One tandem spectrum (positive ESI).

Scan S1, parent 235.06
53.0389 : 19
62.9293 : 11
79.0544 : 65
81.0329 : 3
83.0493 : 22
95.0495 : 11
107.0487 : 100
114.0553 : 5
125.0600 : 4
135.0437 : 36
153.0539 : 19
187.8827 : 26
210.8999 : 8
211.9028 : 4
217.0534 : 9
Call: Small ions: 107.0487 C7H7O+, 95.0495 C6H7O+, 83.0493 C5H7O+, 79.0544 C6H7+, 53.0389 C4H5+. Formula: undetermined. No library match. It comes off at 660 s.

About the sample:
Source: Homo sapiens
Acquired on: Q Exactive
Study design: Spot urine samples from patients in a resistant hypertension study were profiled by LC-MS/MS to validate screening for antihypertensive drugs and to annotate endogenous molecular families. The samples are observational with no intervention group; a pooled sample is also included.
Extract: chloroform/methanol/water (1:3:1)
Material: urine
Smoking: Smoker
Clinical group: resistant hypertension patients
Method: pHILIC, Q Exactive, positive mode MS/MS
Dataset: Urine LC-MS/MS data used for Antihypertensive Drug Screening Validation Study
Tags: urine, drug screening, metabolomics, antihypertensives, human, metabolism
